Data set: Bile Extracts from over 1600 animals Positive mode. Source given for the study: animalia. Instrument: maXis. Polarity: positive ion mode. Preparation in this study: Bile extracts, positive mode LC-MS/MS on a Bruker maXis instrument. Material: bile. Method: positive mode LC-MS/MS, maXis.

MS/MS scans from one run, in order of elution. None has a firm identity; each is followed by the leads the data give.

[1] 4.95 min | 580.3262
{"peaks": [[148.0048, 100], [526.2948, 46], [524.2785, 28], [527.2930, 14], [542.2902, 13], [544.3035, 13], [525.2823, 7], [562.3129, 7, "C29H49NNaO6S+ (H2O lost)"], [578.3632, 7], [577.3542, 6], [538.2523, 6], [526.2215, 6], [560.2889, 5], [578.3251, 5], [505.3347, 5, "C28H50NaO4S+ (CHNO3 lost)"], [149.9995, 4], [543.2852, 4], [528.2938, 4]]}
-> Tentatively CC(CCCC(C)C1CCC2C3C(O)CC4CC(O)CCC4(C)C3CC(O)C12C)C(=O)NCCS(=O)(=O)O or a related isomer (C29H51NO7S, [M+Na]+). Estimated probability 0.51.
Chance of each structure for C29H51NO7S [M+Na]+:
- CC(CCCC(C)C1CCC2C3C(O)CC4CC(O)CCC4(C)C3CC(O)C12C)C(=O)NCCS(=O)(=O)O: 0.10
- CC(CCCC(C)C1CCC2C3C(O)CC4CC(O)CC(O)C4(C)C3CCC12C)C(=O)NCCS(=O)(=O)O: 0.05
- none of these: 0.85

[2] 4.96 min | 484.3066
{"peaks": [[126.0228, 100, "C2H8NO3S+"], [341.2871, 37], [135.1159, 35, "C10H15+"], [147.1184, 33, "C11H15+"], [411.2858, 30], [215.1801, 28, "C16H23+"], [213.1651, 27], [161.1284, 27], [229.1960, 23, "C17H25+"], [159.1187, 22, "C9H19S+"], [227.1776, 22, "C17H23+"], [323.2688, 17], [145.1041, 17, "C8H17S+"], [412.2898, 17, "C23H42NO3S+ (C3H4O2 lost)"], [245.1863, 15], [203.1774, 15], [107.0846, 15, "C8H11+"], [143.0860, 15, "C11H11+"]]}
-> Tentatively Taurolithocholic acid, CC(CCC(=O)NCCS(=O)(=O)O)C1CCC2C3CCC4CC(O)CCC4(C)C3CCC12C (C26H45NO5S, [M+H]+). Class: Steroids and steroid derivatives. A better scan would help confirm this. Estimated probability 0.52.
Chance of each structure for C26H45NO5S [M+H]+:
- Taurolithocholic acid, CC(CCC(=O)NCCS(=O)(=O)O)C1CCC2C3CCC4CC(O)CCC4(C)C3CCC12C: 0.52
- CC(CCC(=O)NCCS(=O)(=O)O)C1CCC2C3CCC4CC(O)CCC4(C)C3CC(C)C12: 0.03
- none of these: 0.45

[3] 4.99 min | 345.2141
{"peaks": [[285.1964, 100, "C18H25N2O+ (C2H4O2 lost)"], [219.0763, 50, "C11H11N2O3+"], [345.2134, 44, "precursor"], [173.0730, 41], [284.1984, 24, "C19H26NO+ (CH3NO2 lost)"], [286.2002, 20], [206.0684, 20], [215.0823, 19, "C12H11N2O2+"], [146.0620, 16], [184.0765, 13, "C12H10NO+"], [160.0660, 13], [271.1393, 12], [216.0697, 9], [215.0553, 9], [187.0829, 8], [201.1000, 8], [145.0479, 8], [201.0600, 8]]}
-> Likely formula C20H28N2O3 ([M+H]+, ion C20H29N2O3+). A better scan would help confirm this. Estimated probability 0.78.

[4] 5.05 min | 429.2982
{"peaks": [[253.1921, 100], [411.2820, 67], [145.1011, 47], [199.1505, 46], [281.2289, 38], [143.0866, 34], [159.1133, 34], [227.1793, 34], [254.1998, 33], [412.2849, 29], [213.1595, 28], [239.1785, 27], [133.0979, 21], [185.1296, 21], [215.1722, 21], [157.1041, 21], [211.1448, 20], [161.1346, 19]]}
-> Composition C27H41O4+; not identified further. Some main peaks are unassigned, so the spectrum may be mixed.

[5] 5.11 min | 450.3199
{"peaks": [[414.3000, 100, "C26H40NO3+ (2 H2O lost)"], [321.2574, 85, "C24H33+"], [339.2623, 73], [158.0814, 50, "C7H12NO3+ from *C(C)CCC(=O)NCC(=O)O"], [215.1818, 43], [213.1583, 36], [211.1499, 36, "C16H19+"], [149.1297, 31], [147.1173, 31, "C11H15+"], [159.1149, 30], [227.1777, 30, "C17H23+"], [177.1291, 30, "C12H17O+"], [201.1707, 27], [340.2740, 27], [187.1466, 26, "C14H19+"], [241.1974, 24, "C18H25+"], [109.0968, 24], [415.2988, 23]]}
-> [M+H]+ of C26H43NO5, probably Glycoursodeoxycholic acid, CC(CCC(=O)NCC(=O)O)C1CCC2C3C(O)CC4CC(O)CCC4(C)C3CCC12C. Estimated probability 0.80.
Chance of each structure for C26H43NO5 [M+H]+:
- Glycoursodeoxycholic acid, CC(CCC(=O)NCC(=O)O)C1CCC2C3C(O)CC4CC(O)CCC4(C)C3CCC12C: 0.80
- glycodeoxycholic acid, CC(CCC(=O)NCC(=O)O)C1CCC2C3CCC4CC(O)CCC4(C)C3CC(O)C12C: 0.03
- none of these: 0.17

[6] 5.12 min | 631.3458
{"peaks": [[217.0325, 100], [455.3088, 51, "C27H44NaO4+"], [199.0229, 32], [456.3166, 26], [631.3451, 20, "precursor"], [453.3023, 12], [457.3238, 10], [218.0359, 9], [437.3036, 8], [397.3176, 8], [459.3315, 7], [399.3218, 7], [159.1200, 7], [181.0140, 7, "C8H5O5+"], [455.2377, 6, "C25H36NaO6+"], [510.2561, 6], [175.1513, 5], [199.1497, 5, "C15H19+"]]}
-> Ion formula probably C33H52NaO10+. Estimated probability 0.54.

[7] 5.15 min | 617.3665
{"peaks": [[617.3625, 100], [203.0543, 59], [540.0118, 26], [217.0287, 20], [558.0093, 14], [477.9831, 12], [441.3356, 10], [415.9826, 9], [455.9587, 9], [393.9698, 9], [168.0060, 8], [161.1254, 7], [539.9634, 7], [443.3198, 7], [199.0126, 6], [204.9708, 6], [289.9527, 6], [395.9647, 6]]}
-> Ion formula probably C35H53O9+. A better scan would help confirm this.

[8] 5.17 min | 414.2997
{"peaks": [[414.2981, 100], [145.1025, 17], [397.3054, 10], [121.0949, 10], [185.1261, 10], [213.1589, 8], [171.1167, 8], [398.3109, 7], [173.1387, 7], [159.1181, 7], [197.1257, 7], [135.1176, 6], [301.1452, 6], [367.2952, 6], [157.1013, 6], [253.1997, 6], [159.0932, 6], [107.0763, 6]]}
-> Ion formula probably C26H40NO3+. Possibly formed in the source.

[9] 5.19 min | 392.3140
{"peaks": [[149.0232, 100, "C8H5O3+"], [356.2927, 21, "C24H38NO+ (2 H2O lost)"], [215.1774, 21, "C16H23+"], [339.2659, 17, "C24H35O+ (2 H2O + NH3 lost)"], [150.0270, 15], [201.1654, 15, "C15H21+"], [321.2608, 12, "C24H33+ (H9NO3 lost)"], [147.1156, 12, "C11H15+"], [161.1357, 11], [121.0990, 10], [149.1324, 9, "C11H17+"], [133.1026, 9, "C10H13+"], [211.1442, 9], [229.1604, 9], [203.1407, 8], [208.1703, 7, "C13H22NO+"], [119.0894, 7], [175.1521, 7]]}
-> Ion formula probably C24H42NO3+. Estimated probability 0.65.
Chance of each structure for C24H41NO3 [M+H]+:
- CC(CCC(N)=O)C1CCC2C3CCC4CC(O)CCC4(C)C3CC(O)C12C: 0.15
- CC(CCC(=O)O)C1CCC2C3CCC4CC(N)CCC4(C)C3CC(O)C12C: 0.05
- CC(CCC(N)=O)C1CCC2C3C(O)CC4CC(O)CCC4(C)C3CCC12C: 0.05
- none of these: 0.75

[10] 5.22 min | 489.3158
{"peaks": [[471.3089, 100, "C27H44NaO5+ (H2O lost)"], [427.3163, 85, "C26H44NaO3+ (CH2O3 lost)"], [489.3139, 70, "precursor"], [472.3095, 29], [445.3291, 17, "C26H46NaO4+ (CO2 lost)"], [428.3211, 15], [443.2947, 12], [473.3192, 7], [184.0737, 5], [119.0859, 5, "C9H11+"], [413.3110, 5], [415.3072, 4], [471.1930, 4], [446.3366, 4], [444.2932, 4], [452.2997, 4], [487.2704, 4], [429.3197, 3]]}
-> Likely formula C27H46O6 ([M+Na]+, ion C27H46NaO6+). Estimated probability 0.95.
Chance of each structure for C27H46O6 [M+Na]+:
- CC(CCC(O)C(C)C(=O)O)C1CCC2C3C(O)CC4CC(O)CCC4(C)C3CC(O)C12C: 0.07
- CC(CCCC(C)(O)C(=O)O)C1CCC2C3C(O)CC4CC(O)CCC4(C)C3CC(O)C12C: 0.05
- none of these: 0.88

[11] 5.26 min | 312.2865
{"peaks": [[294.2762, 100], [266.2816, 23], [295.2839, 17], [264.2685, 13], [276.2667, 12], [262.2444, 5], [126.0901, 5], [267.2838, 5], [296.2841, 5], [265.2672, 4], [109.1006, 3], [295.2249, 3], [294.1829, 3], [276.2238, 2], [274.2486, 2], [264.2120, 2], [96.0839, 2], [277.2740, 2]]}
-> Composition C19H38NO2+; not identified further. A better scan would help confirm this.

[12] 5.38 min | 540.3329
{"peaks": [[379.2934, 100], [201.1618, 93, "C15H21+"], [504.3145, 92, "C29H46NO4S+ (2 H2O lost)"], [175.1501, 41, "C10H23S+"], [215.1807, 36], [161.1325, 32, "C12H17+"], [351.3019, 30, "C26H39+"], [189.1638, 27, "C14H21+"], [505.3121, 27], [255.2093, 26, "C19H27+"], [380.2997, 26], [269.2256, 24, "C20H29+"], [145.1017, 23, "C11H13+"], [173.1341, 22], [159.1197, 22, "C9H19S+"], [187.1496, 22, "C14H19+"], [253.1900, 21], [149.1338, 20, "C11H17+"]]}
-> Composition C29H50NO6S+; not identified further. Class: Steroids and steroid derivatives. A better scan would help confirm this. Estimated probability 0.97.

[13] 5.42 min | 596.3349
{"peaks": [[177.0330, 100], [130.0521, 28], [178.0241, 19, "C7H4N3O3+"], [288.0638, 14], [184.0779, 13, "C9H14NOS+"], [231.0453, 13], [306.0703, 12], [179.0317, 9, "C4H7N2O6+"], [131.0498, 9, "C9H7O+"], [149.1330, 9, "C11H17+"], [145.0631, 8], [195.0450, 7], [249.0444, 7], [135.1186, 6], [149.0397, 6], [397.3166, 5, "C24H45O2S+"], [107.0863, 5, "C8H11+"], [163.1465, 4, "C12H19+"]]}
-> Likely formula C30H49N3O7S ([M+H]+, ion C30H50N3O7S+). Estimated probability 0.82.
Chance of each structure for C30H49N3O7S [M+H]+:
- CC(C)=CCCC(C)=CCCC(C)=CCCC(C)=CCS(=O)CC(NC(=O)CCC(N)C(=O)O)C(=O)NCC(=O)O (in silico): 0.21
- none of these: 0.79

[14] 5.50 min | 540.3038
{"peaks": [[481.2320, 100, "C23H39NaO7P+ (C3H9N lost)"], [104.1073, 36, "C5H14NO+"], [482.2292, 31, "C22H38NNaO7P+ (C4H10 lost)"], [146.9793, 29], [335.2578, 28], [184.0732, 22], [362.2608, 19], [363.2670, 11], [148.0049, 10], [484.2377, 7], [504.3127, 7, "C25H47NO7P+ (CHNa lost)"], [540.3113, 6, "precursor"], [437.2032, 6, "C21H35NaO6P+"], [255.2019, 6], [201.1651, 6, "C15H21+"], [164.9909, 6], [413.2626, 5], [351.3017, 5]]}
-> Likely the lipid LPC 18:3 (C26H48NO7P, [M+Na]+). A better scan would help confirm this. Estimated probability 0.84.

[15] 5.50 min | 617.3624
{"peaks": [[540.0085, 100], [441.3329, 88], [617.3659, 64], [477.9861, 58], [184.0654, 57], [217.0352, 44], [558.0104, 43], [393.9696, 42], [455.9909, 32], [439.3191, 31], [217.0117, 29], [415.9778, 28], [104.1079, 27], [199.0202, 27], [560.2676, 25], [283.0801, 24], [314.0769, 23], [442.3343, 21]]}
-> Composition C33H54NaO9+; not identified further. A better scan would help confirm this. Some main peaks are unassigned, so the spectrum may be mixed.

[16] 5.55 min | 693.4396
{"peaks": [[693.4406, 100, "precursor"], [621.4149, 19], [622.4283, 7], [623.4222, 2], [457.2252, 2, "C19H37O12+"], [621.3075, 2], [516.2859, 1], [104.1113, 1], [563.3766, 1], [199.1429, 1], [247.1474, 1], [559.0596, 1], [311.2708, 1], [331.2021, 1], [458.2332, 1], [476.3290, 1]]}
-> Ion formula probably C33H66NaO13+. Estimated probability 0.62.
Chance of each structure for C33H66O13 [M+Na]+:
- CC(O)COC(C)COC(C)COC(C)COC(C)COC(C)COC(C)COC(C)COC(C)COC(C)COCCC(=O)O: 0.49
- none of these: 0.51

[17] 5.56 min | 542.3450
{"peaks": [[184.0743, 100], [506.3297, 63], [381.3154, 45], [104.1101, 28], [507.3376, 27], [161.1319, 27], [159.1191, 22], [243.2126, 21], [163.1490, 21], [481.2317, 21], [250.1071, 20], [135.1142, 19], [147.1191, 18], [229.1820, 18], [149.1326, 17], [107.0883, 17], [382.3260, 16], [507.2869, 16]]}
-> By mass alone: 163.1490 C12H19+, 149.1326 C11H17+. No formula scored well. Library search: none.

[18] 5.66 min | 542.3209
{"peaks": [[146.9819, 100, "C2H5NaO4P+"], [337.2722, 70], [483.2460, 41, "C23H41NaO7P+ (C3H9N lost)"], [338.2736, 16], [542.3224, 11, "precursor"], [484.2491, 10], [359.2559, 6], [184.0721, 5], [164.9915, 4], [109.1011, 4], [240.0995, 4], [133.1017, 3], [339.2702, 3], [161.1350, 3], [263.2387, 3], [104.1076, 3], [485.2492, 3], [147.9863, 2]]}
-> Likely formula C26H50NO7P ([M+Na]+, ion C26H50NNaO7P+). Estimated probability 0.98.

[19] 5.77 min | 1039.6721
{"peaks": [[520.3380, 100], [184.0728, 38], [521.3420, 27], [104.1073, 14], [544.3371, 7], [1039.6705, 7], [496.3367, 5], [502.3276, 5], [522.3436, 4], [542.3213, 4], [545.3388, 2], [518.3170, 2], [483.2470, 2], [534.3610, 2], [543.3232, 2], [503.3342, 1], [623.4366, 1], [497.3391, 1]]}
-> Ion formula probably C52H101N2O14P2+. Some main peaks are unassigned, so the spectrum may be mixed.

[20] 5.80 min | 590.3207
{"peaks": [[531.2446, 100, "C27H41NaO7P+ (C3H9N lost)"], [104.1078, 47, "C5H14NO+"], [532.2489, 31], [146.9820, 24, "C2H5NaO4P+"], [533.2503, 8], [590.3250, 7, "precursor"], [407.2487, 6], [184.0742, 6], [487.2264, 5], [385.2672, 4], [487.1974, 3], [104.0772, 3], [531.0828, 3], [408.2508, 3], [107.0817, 3], [176.9941, 3], [146.9440, 2], [105.1123, 2]]}
-> A weak lead: LPC 22:6, C30H50NO7P, [M+Na]+. Estimated probability 0.62.

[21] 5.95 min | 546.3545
{"peaks": [[184.0732, 100, "C5H15NO4P+"], [146.9814, 24], [339.2884, 23, "C21H39O3+"], [104.1076, 17, "C5H14NO+"], [485.2634, 12], [340.2905, 6], [546.3467, 5], [125.0012, 5, "C2H6O4P+"], [185.0786, 4], [544.3350, 4], [486.2651, 3], [135.1201, 2], [528.3425, 2], [258.1043, 2], [164.9912, 2], [95.0873, 2], [109.1008, 1], [363.2776, 1]]}
-> Likely the lipid LPC 20:3 (C28H52NO7P, [M+H]+). Estimated probability 0.70.

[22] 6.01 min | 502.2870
{"peaks": [[459.2491, 100, "C21H41NaO7P+ (C2H5N lost)"], [339.2863, 66], [460.2480, 27, "C20H40NNaO7P+ (C3H6 lost)"], [195.0026, 27, "C3H9NaO6P+"], [184.0759, 26, "C12H10NO+"], [340.2926, 25], [445.2655, 19, "C21H43NaO6P+ (C2H3NO lost)"], [185.0726, 18], [441.2328, 15], [104.1050, 14], [184.0517, 14], [465.2811, 13], [459.1639, 12], [186.0731, 10, "C6H13NNaO4+"], [95.0889, 10], [126.0237, 10], [215.1831, 9], [339.2499, 9]]}
-> A weak lead: LPE 18:1, C23H46NO7P, [M+Na]+. Estimated probability 0.66.

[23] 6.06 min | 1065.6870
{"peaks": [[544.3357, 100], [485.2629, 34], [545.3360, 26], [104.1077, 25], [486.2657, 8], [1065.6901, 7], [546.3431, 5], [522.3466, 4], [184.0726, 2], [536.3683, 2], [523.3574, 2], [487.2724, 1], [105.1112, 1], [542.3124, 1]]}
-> Composition C52H104N2NaO14P2+; not identified further. Some main peaks are unassigned, so the spectrum may be mixed.

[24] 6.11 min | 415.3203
{"peaks": [[379.2972, 100, "C27H39O+ (2 H2O lost)"], [321.2508, 42], [173.0978, 30, "C12H13O+"], [223.1518, 23], [197.1350, 21], [183.1155, 20, "C14H15+"], [397.3065, 20, "C27H41O2+ (H2O lost)"], [380.3091, 19], [210.1391, 18], [155.0836, 17], [209.1302, 16], [195.1173, 16, "C15H15+"], [145.1032, 14], [267.1723, 13], [199.1537, 12], [184.0670, 11], [199.1108, 11, "C14H15O+"], [227.1387, 11]]}
-> Composition C27H43O3+; not identified further. A better scan would help confirm this. Estimated probability 0.94.

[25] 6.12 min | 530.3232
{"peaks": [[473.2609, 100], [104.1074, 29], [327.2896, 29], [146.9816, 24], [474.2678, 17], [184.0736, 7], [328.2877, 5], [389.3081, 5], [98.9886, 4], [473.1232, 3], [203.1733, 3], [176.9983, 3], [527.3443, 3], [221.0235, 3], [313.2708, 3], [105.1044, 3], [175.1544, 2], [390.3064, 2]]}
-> Composition C27H49NO7P+; not identified further. A better scan would help confirm this. Some main peaks are unassigned, so the spectrum may be mixed.
